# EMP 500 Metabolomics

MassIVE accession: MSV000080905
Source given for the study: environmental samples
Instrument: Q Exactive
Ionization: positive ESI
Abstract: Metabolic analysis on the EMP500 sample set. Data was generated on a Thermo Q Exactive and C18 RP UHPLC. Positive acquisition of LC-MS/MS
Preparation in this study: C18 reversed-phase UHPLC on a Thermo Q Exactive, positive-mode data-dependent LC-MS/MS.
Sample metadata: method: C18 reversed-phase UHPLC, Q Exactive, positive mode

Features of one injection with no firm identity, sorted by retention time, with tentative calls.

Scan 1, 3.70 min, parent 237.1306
strong (>30%): 149.042 [C9H9S+ loss of C5H12O] 163.058 [C10H11S+ loss of C4H10O] 237.131 [C14H21OS+ (precursor)]
medium (5-30%): 57.070 [C4H9+] 135.026 [C8H7S+] 137.042 [C8H9S+] 177.074 [C11H13S+ loss of C3H8O]
weak (<5%): 119.049 [C8H7O+] 131.086 [C10H11+] 145.101 [C11H13+ loss of C3H8OS] 151.058 [C9H11S+ loss of C5H10O] 153.037 [C8H9OS+ loss of C6H12] 167.053 [C9H11OS+ loss of C5H10] 219.174
ID: C14H21OS+; most likely C14H20OS as [M+H]+. No structure assigned. (p = 0.74)

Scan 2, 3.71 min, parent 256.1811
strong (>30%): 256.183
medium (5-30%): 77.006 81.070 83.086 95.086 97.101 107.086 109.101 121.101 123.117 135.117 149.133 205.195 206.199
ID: Best ion formula, uncertain: C15H27OS+. What was isolated is the M+1 isotope of that ion. (p = 0.62)

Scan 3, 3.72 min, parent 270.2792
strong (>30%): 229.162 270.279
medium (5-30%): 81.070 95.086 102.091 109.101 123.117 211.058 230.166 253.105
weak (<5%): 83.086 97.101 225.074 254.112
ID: Best ion formula, uncertain: C17H36NO+.

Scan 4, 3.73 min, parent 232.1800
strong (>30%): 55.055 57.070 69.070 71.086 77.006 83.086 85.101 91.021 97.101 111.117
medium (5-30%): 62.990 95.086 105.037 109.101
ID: Low-mass fragments fit 111.117 C8H15+, 109.101 C8H13+, 97.101 C7H13+, 95.086 C7H11+, 85.101 C6H13+, 83.086 C6H11+, 71.086 C5H11+, 69.070 C5H9+, 57.070 C4H9+, 55.055 C4H7+.

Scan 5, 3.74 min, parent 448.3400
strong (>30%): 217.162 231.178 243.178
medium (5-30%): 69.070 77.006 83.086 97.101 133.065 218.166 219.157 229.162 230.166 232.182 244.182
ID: Low-mass fragments fit 97.101 C7H13+, 83.086 C6H11+, 69.070 C5H9+.

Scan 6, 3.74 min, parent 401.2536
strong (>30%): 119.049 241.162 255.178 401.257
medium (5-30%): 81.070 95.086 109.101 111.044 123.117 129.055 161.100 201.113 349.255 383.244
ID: Mass differences fit H2O to 383.244. Low-mass fragments fit 129.055 C6H9O3+, 123.117 C9H15+, 111.044 C6H7O2+, 109.101 C8H13+, 95.086 C7H11+, 81.070 C6H9+.

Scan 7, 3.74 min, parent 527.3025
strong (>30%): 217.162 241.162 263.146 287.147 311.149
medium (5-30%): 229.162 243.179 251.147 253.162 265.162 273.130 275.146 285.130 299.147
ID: No annotation.

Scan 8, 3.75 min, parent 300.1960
strong (>30%): 59.061 244.170 [C16H22NO+ loss of C3H4O] 255.178 258.185 [C17H24NO+ loss of C2H2O] 282.185 [C19H24NO+ loss of H2O] 300.196 [C19H26NO2+ (precursor)]
medium (5-30%): 81.070 [C6H9+] 95.086 [C7H11+] 109.101 [C8H13+] 123.117 [C9H15+] 157.101 [C12H13+] 202.123 [C13H16NO+ loss of C6H10O] 230.154 [C15H20NO+ loss of C4H6O] 249.166
ID: Best ion formula, uncertain: C19H26NO2+. (p = 0.85).
Chance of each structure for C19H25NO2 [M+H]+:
  CC12CCC3C(C=CC4=C(N)C(=O)CCC43C)C1CCC2=O (0.32)
  CC12CCC3C(C=CC4C(=N)C(=O)CCC43C)C1CCC2=O (0.04)
  something else (0.64)

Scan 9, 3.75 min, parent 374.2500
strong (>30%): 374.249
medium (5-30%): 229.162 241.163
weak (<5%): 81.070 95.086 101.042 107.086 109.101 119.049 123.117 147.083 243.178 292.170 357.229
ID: Low-mass fragments fit 123.117 C9H15+, 109.101 C8H13+, 107.086 C8H11+, 95.086 C7H11+, 81.070 C6H9+. Formula candidates: C23H36NOS+ (score 0.32, explains 86%).

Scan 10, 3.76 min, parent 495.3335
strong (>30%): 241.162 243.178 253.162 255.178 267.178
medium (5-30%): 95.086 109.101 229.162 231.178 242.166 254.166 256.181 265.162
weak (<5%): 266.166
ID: Low-mass fragments fit 109.101 C8H13+, 95.086 C7H11+.

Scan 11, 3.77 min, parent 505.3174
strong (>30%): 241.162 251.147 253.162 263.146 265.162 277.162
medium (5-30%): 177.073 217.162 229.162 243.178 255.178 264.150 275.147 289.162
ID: No confident match or formula.

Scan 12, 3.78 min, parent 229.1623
strong (>30%): 229.162 [C13H25OS+ (precursor)]
medium (5-30%): 77.006 [C2H5OS+] 81.070 [C6H9+] 83.086 [C6H11+] 95.086 [C7H11+] 97.101 [C7H13+] 109.101 [C8H13+] 123.117 [C9H15+]
weak (<5%): 55.055 [C4H7+] 62.990 [CH3OS+] 67.055 [C5H7+] 69.070 [C5H9+] 111.117 [C8H15+] 179.179 [C13H23+ loss of H2OS]
ID: C13H25OS+; most likely C13H24OS as [M+H]+. No structure assigned. (p = 0.81)

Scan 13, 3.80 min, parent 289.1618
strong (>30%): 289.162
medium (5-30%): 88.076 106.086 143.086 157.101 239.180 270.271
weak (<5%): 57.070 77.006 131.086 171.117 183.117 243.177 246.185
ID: Low-mass fragments fit 171.117 C13H15+, 157.101 C12H13+, 143.086 C11H11+, 131.086 C10H11+, 106.086 C4H12NO2+, 88.076 C4H10NO+, 57.070 C4H9+.

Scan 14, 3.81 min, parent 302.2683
strong (>30%): 116.071 [C5H10NO2+] 302.268 [C17H36NO3+ (precursor)]
medium (5-30%): 59.061 73.029 [C3H5O2+] 102.055 [C4H8NO2+] 242.191 284.200
weak (<5%): 57.070 [C4H9+] 74.097 [C4H12N+] 95.086 [C7H11+] 109.101 [C8H13+] 131.085 [C10H11+] 145.101 [C11H13+] 260.201
ID: [M+H]+ of C17H35NO3; a weak lead is CCCCCCCCCCCCCNC(C(=O)O)C(C)O or something close to it. A better scan would help confirm this. (p = 0.63).
Chance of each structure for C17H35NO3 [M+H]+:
  CCCCCCCCCCCCCNC(C(=O)O)C(C)O (0.63)
  something else (0.37)

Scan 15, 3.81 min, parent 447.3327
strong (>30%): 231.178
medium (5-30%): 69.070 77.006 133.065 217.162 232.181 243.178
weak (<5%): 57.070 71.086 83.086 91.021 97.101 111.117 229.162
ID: Low-mass fragments fit 69.070 C5H9+. Formula candidates: C25H51O2S2+ (score 0.38, explains 90%).
